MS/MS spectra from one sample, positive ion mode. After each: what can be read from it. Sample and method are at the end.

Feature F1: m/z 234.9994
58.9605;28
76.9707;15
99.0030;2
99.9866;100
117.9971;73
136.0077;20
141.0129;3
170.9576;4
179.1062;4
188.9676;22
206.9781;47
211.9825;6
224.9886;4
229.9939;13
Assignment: Reads as inorganic or metal-containing ion. Confidence 0.80. Retention 1491 s.

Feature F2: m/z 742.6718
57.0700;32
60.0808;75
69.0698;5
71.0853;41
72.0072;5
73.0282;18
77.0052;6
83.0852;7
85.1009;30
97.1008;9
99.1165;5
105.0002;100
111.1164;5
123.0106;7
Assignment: Small ions: 111.1164 C8H15+, 97.1008 C7H13+, 85.1009 C6H13+, 83.0852 C6H11+, 73.0282 C3H5O2+, 71.0853 C5H11+, 69.0698 C5H9+, 60.0808 C3H10N+, 57.0700 C4H9+. Retention 1504 s.

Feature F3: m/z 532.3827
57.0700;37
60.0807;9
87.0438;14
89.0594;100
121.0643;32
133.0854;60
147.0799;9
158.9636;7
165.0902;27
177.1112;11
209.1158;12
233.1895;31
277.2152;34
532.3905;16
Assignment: [M+NH4]+ of C28H50O8, probably CC(C)(C)CC(C)(C)c1ccc(OCCOCCOCCOCCOCCOCCOCCO)cc1. Confidence 0.78. Retention 1519 s.
Structure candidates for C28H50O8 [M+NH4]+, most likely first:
CC(C)(C)CC(C)(C)c1ccc(OCCOCCOCCOCCOCCOCCOCCO)cc1 (0.78)
not listed (0.22)
Peak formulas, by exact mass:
277.2152: C18H29O2+ (piece *CCOCCOc1ccc(C(C)(C)CC(C)(C)C)cc1)
233.1895: C16H25O+ (piece *CCOc1ccc(C(C)(C)CC(C)(C)C)cc1)
209.1158: C12H17O3+
165.0902: C10H13O2+
147.0799: C10H11O+
121.0643: C8H9O+
87.0438: C4H7O2+
57.0700: C4H9+ (piece *C(C)(C)C)

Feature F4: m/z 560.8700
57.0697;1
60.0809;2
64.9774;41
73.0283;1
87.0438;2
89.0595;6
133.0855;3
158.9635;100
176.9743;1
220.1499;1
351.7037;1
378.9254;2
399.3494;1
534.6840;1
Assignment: Reads as inorganic or metal-containing ion. Confidence 0.80. Retention 1504 s.

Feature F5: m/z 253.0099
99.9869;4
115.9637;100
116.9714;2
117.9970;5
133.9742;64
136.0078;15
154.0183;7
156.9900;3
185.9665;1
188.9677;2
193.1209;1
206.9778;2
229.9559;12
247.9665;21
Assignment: Reads as inorganic or metal-containing ion. Confidence 0.80. Retention 1508 s.

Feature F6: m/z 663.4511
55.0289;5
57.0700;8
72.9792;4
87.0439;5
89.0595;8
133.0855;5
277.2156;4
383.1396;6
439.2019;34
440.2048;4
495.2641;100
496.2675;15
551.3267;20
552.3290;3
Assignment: [M+H]+ of C42H63O4P, probably Tris(2,4-di-tert-butylphenyl)phosphate, CC(C)(C)c1ccc(OP(=O)(Oc2ccc(C(C)(C)C)cc2C(C)(C)C)Oc2ccc(C(C)(C)C)cc2C(C)(C)C)c(C(C)(C)C)c1. Class: Organic phosphoric acids and derivatives. Confidence 0.80. Retention 1499 s.
Structure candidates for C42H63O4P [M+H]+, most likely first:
Tris(2,4-di-tert-butylphenyl)phosphate, CC(C)(C)c1ccc(OP(=O)(Oc2ccc(C(C)(C)C)cc2C(C)(C)C)Oc2ccc(C(C)(C)C)cc2C(C)(C)C)c(C(C)(C)C)c1 (0.80)
not listed (0.20)
Peak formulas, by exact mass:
551.3267: C34H48O4P+
495.2641: C30H40O4P+
439.2019: C26H32O4P+
383.1396: C22H24O4P+
57.0700: C4H9+ (piece *C(C)(C)C)

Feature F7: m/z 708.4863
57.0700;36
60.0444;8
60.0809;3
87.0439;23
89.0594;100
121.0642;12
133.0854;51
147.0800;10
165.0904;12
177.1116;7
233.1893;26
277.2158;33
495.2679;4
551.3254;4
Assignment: [M+NH4]+ of C36H66O12, probably Octoxynol-11, CC(C)(C)CC(C)(C)c1ccc(OCCOCCOCCOCCOCCOCCOCCOCCOCCOCCOCCO)cc1. Confidence 0.75. Retention 1500 s.
Structure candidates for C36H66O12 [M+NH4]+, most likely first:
Octoxynol-11, CC(C)(C)CC(C)(C)c1ccc(OCCOCCOCCOCCOCCOCCOCCOCCOCCOCCOCCO)cc1 (0.75)
CCCCCCCCc1ccc(OCCOCCOCCOCCOCCOCCOCCOCCOCCOCCOCCO)cc1 (0.03)
not listed (0.22)
Peak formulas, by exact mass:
277.2158: C18H29O2+ (piece *CCOCCOc1ccc(C(C)(C)CC(C)(C)C)cc1)
233.1893: C16H25O+ (piece *CCOc1ccc(C(C)(C)CC(C)(C)C)cc1)
177.1116: C8H17O4+ (piece *CCOCCOCCOCCO)
165.0904: C10H13O2+
147.0800: C10H11O+
133.0854: C6H13O3+ (piece *CCOCCOCCO)
121.0642: C8H9O+
89.0594: C4H9O2+ (piece *CCOCCO)
87.0439: C4H7O2+
57.0700: C4H9+ (piece *C(C)(C)C)

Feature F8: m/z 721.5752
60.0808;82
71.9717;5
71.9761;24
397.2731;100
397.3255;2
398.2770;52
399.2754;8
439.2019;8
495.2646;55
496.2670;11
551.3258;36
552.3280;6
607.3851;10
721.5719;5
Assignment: Best ion formula, uncertain: C42H82NaO5S+. Another ion of the same compound would help confirm this. Much of the strong signal is not assigned to this ion. Retention 1531 s.

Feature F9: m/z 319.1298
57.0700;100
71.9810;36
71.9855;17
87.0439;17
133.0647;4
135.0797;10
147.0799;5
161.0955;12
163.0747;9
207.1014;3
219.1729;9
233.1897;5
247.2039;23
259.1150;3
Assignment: Small ions: 135.0797 C9H11O+, 87.0439 C4H7O2+, 57.0700 C4H9+. Retention 1494 s.

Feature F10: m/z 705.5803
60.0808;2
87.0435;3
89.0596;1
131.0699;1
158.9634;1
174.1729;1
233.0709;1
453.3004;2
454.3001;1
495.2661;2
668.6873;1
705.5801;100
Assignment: Small ions: 131.0699 C6H11O3+, 89.0596 C4H9O2+, 87.0435 C4H7O2+, 60.0808 C3H10N+. Retention 1490 s.

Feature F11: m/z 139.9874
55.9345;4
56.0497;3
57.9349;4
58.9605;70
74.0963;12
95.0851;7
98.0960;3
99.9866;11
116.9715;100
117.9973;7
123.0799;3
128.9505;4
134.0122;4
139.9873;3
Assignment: Unknown. Retention 1491 s.

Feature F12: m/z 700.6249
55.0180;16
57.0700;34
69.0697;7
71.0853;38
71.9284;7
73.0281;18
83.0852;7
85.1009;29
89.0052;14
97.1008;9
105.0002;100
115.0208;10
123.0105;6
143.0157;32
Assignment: Best ion formula, uncertain: C42H86NO4S+. Confidence 0.52. Retention 1493 s.
Structure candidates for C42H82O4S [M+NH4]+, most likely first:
octadecyl 3-(3-octadecoxy-3-oxopropyl)sulfanylpropanoate, CCCCCCCCCCCCCCCCCCOC(=O)CCSCCC(=O)OCCCCCCCCCCCCCCCCCC (0.22)
CC(C)CCCCCCCCCCCCCCCOC(=O)CCSCCC(=O)OCCCCCCCCCCCCCCCC(C)C (0.07)
CCCCCCCCC(CCCCCCCC)COC(=O)CCSCCC(=O)OCC(CCCCCCCC)CCCCCCCC (0.05)
CCCCCCCCCCC(CCCCCCCC)COC(=O)CCSCCC(=O)OCC(CCCCCC)CCCCCCCC (0.03)
not listed (0.63)
Peak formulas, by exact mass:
143.0157: C6H7O2S+
123.0105: C3H7O3S+
115.0208: C5H7OS+
105.0002: C3H5O2S+
97.1008: C7H13+
89.0052: C3H5OS+
85.1009: C6H13+
83.0852: C6H11+
73.0281: C3H5O2+
71.0853: C5H11+
69.0697: C5H9+
57.0700: C4H9+
55.0180: C3H3O+

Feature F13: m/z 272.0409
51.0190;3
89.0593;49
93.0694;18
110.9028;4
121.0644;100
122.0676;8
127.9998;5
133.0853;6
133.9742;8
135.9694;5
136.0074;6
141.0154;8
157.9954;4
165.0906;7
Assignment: Small ions: 133.0853 C6H13O3+, 121.0644 C8H9O+, 93.0694 C7H9+, 89.0593 C4H9O2+. Retention 1507 s.

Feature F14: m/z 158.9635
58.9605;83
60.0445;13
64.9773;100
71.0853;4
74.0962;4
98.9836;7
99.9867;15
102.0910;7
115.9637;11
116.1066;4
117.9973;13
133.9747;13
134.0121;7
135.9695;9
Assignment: Unassigned. Retention 1492 s.

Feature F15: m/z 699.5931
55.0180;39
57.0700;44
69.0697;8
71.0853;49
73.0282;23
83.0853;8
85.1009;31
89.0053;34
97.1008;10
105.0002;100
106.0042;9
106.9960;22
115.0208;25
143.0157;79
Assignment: Best ion formula, uncertain: C42H83O5S+. This scan alone may not settle the call. Confidence 0.71. Retention 1497 s.
Structure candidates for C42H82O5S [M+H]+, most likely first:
octadecyl 3-(3-octadecoxy-3-oxopropyl)sulfinylpropanoate, CCCCCCCCCCCCCCCCCCOC(=O)CCS(=O)CCC(=O)OCCCCCCCCCCCCCCCCCC (0.17)
not listed (0.83)
Peak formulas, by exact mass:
143.0157: C6H7O2S+
115.0208: C5H7OS+
105.0002: C3H5O2S+
97.1008: C7H13+
89.0053: C3H5OS+
85.1009: C6H13+
83.0853: C6H11+
73.0282: C3H5O2+
71.0853: C5H11+
69.0697: C5H9+
57.0700: C4H9+
55.0180: C3H3O+

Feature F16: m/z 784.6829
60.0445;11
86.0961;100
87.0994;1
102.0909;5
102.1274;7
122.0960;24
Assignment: Small ions: 122.0960 C8H12N+, 102.1274 C6H16N+, 86.0961 C5H12N+, 60.0445 C2H6NO+. Retention 1527 s.

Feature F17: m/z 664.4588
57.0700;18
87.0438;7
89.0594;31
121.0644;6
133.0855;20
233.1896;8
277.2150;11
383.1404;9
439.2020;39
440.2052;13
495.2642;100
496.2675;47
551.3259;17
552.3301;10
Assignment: Best ion formula, uncertain: C34H66NO11+. Confidence 0.79. Retention 1501 s.
Peak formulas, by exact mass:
277.2150: C18H29O2+
233.1896: C16H25O+
133.0855: C6H13O3+
121.0644: C8H9O+
89.0594: C4H9O2+
87.0438: C4H7O2+
57.0700: C4H9+

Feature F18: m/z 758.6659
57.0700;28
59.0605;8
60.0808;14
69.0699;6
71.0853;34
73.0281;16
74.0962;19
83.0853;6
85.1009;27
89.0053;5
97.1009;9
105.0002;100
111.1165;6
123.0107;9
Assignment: Small ions: 111.1165 C8H15+, 97.1009 C7H13+, 85.1009 C6H13+, 83.0853 C6H11+, 74.0962 C4H12N+, 73.0281 C3H5O2+, 71.0853 C5H11+, 69.0699 C5H9+, 60.0808 C3H10N+, 59.0605 C2H7N2+, 57.0700 C4H9+. Retention 1498 s.

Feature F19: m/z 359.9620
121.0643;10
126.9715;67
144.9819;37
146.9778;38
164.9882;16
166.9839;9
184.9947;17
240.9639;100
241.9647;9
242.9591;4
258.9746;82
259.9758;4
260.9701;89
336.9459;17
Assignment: Reads as inorganic or metal-containing ion. Confidence 0.80. Retention 1503 s.

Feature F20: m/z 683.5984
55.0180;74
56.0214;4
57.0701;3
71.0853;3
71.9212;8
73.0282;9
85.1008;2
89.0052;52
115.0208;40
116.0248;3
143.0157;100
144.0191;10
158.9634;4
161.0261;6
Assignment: Small ions: 73.0282 C3H5O2+, 55.0180 C3H3O+. Candidate ion formulas, none certain: C42H83O4S+ 0.12. Retention 1501 s.

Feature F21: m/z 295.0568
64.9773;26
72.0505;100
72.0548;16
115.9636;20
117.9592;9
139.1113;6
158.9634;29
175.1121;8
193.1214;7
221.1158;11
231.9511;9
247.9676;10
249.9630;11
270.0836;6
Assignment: Small ions: 139.1113 C9H15O+. Retention 1519 s.

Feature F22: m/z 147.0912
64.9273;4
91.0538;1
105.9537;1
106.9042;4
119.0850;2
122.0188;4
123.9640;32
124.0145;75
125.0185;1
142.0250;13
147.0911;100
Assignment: Best ion formula, uncertain: C9H11N2+. The call may need more than this one scan. Much of the strong signal is not assigned to this ion. Retention 1516 s.

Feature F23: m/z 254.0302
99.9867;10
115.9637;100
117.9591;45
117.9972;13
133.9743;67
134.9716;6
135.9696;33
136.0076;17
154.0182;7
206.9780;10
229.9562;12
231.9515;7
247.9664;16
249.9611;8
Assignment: Reads as inorganic or metal-containing ion. Confidence 0.80. Retention 1494 s.

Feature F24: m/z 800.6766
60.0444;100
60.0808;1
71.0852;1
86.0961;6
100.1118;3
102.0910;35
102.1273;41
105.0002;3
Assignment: Small ions: 102.1273 C6H16N+, 102.0910 C5H12NO+, 86.0961 C5H12N+, 60.0444 C2H6NO+. Retention 1492 s.

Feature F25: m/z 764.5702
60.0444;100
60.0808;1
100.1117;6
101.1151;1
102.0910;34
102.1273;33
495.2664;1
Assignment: Small ions: 102.1273 C6H16N+, 102.0910 C5H12NO+, 100.1117 C6H14N+, 60.0444 C2H6NO+. Retention 1515 s.

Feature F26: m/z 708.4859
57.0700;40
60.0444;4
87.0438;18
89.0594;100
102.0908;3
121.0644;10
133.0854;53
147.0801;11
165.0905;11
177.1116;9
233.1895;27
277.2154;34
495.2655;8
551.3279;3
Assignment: [M+NH4]+ of C36H66O12, probably Octoxynol-11, CC(C)(C)CC(C)(C)c1ccc(OCCOCCOCCOCCOCCOCCOCCOCCOCCOCCOCCO)cc1. Class: Benzene and substituted derivatives. Confidence 0.75. Retention 1532 s.
Structure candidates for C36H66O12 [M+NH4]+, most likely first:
Octoxynol-11, CC(C)(C)CC(C)(C)c1ccc(OCCOCCOCCOCCOCCOCCOCCOCCOCCOCCOCCO)cc1 (0.75)
CCCCCCCCc1ccc(OCCOCCOCCOCCOCCOCCOCCOCCOCCOCCOCCO)cc1 (0.03)
not listed (0.22)
Peak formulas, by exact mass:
277.2154: C18H29O2+ (piece *CCOCCOc1ccc(C(C)(C)CC(C)(C)C)cc1)
233.1895: C16H25O+ (piece *CCOc1ccc(C(C)(C)CC(C)(C)C)cc1)
177.1116: C8H17O4+ (piece *CCOCCOCCOCCO)
165.0905: C10H13O2+
147.0801: C10H11O+
133.0854: C6H13O3+ (piece *CCOCCOCCO)
121.0644: C8H9O+
89.0594: C4H9O2+ (piece *CCOCCO)
87.0438: C4H7O2+
57.0700: C4H9+ (piece *C(C)(C)C)

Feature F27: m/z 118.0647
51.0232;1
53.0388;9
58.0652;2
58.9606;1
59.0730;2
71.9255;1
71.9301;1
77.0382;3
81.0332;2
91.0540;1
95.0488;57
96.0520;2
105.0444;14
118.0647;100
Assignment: Best ion formula, uncertain: C8H8N+. Retention 1525 s.

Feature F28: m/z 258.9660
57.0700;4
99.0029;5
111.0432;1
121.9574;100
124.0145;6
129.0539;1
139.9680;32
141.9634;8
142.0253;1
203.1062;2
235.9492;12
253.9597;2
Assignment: Reads as inorganic or metal-containing ion. Confidence 0.80. Retention 1511 s.

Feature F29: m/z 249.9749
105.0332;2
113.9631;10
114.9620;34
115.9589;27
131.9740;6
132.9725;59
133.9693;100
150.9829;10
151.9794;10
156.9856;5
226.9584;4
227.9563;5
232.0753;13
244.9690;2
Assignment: Reads as inorganic or metal-containing ion. Confidence 0.80. Retention 1511 s.

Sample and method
Species: Staphylococcus aureus
Mass spectrometer: Q Exactive Plus
Study design: Staphylococcus aureus lipoprotein Lpl1 from strain SA113 was digested with trypsin and the resulting lipopeptides analysed by LC-MS/MS to determine their lipid moiety structures (diacyl and triacyl).
Material: purified lipoprotein Lpl1 tryptic digest
Strain: SA113
Extract: trypsin digest in MeOH/H2O 1:1
Title: Staphylococcus aureus lipopeptides
